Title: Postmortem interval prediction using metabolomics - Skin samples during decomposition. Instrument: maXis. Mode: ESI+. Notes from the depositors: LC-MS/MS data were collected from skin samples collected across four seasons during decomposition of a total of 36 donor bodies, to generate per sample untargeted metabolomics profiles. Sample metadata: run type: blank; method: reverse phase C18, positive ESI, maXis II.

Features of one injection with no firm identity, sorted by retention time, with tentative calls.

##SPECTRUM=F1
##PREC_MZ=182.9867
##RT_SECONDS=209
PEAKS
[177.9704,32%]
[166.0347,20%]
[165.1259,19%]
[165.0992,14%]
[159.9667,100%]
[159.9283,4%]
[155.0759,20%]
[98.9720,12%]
Reads as inorganic or metal-containing ion. This scan alone may not settle the call. Estimated probability 0.73.

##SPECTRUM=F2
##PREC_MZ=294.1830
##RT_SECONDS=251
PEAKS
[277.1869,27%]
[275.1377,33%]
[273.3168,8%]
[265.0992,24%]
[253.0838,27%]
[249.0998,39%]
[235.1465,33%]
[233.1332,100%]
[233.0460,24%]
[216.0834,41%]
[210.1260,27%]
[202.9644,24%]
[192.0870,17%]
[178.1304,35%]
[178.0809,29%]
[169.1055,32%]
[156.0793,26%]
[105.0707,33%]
[M+H]+ of C20H23NO, probably Amitriptylinoxide, C[N+](C)([O-])CCC=C1c2ccccc2CCc2ccccc21.

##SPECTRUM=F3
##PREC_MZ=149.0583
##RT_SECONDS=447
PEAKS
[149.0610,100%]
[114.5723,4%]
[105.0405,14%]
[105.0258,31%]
Ion formula probably C9H9O2+. Possibly formed in the source.

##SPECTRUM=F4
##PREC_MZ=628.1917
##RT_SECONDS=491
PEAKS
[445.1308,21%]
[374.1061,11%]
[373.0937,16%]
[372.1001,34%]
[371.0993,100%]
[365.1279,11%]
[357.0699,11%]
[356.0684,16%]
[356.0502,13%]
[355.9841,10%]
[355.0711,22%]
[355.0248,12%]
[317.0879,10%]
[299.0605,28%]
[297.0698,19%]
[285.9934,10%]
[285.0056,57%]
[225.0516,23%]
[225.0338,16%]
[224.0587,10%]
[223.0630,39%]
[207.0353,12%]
Ion formula probably C27H34NO16+. This ion alone may not settle the call. Estimated probability 0.67.
Peak formulas, by exact mass: m/z 299.0605 C9H15O11+; m/z 317.0879 C13H17O9+; m/z 355.0711 C8H19O15+; m/z 356.0684 C7H18NO15+; m/z 365.1279 C11H25O13+; m/z 371.0993 C16H19O10+; m/z 374.1061 C15H20NO10+

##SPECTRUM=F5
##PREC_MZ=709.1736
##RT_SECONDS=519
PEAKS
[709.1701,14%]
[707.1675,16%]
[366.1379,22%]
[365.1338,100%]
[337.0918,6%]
Candidate ion formulas, none certain: C35H33O16+ 0.28.

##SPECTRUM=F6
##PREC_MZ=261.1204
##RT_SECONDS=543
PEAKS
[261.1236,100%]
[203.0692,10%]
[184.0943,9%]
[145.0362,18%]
Ion formula probably C12H18N2NaO3+. Estimated probability 0.52.
Peak formulas, by exact mass: m/z 145.0362 C6H6N2NaO+; m/z 184.0943 C7H15NNaO3+ loss of C5H3N; m/z 203.0692 C10H12NaO3+ loss of C2H6N2; m/z 261.1236 precursor

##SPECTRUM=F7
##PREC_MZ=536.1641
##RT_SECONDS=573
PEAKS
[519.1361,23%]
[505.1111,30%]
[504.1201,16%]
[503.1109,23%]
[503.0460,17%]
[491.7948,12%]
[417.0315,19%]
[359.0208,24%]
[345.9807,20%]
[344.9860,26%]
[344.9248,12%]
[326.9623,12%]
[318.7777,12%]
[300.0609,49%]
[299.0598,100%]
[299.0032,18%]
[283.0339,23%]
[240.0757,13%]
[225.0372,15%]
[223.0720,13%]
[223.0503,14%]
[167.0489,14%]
Reads as siloxane background ion. This scan alone may not settle the call. Estimated probability 0.93.
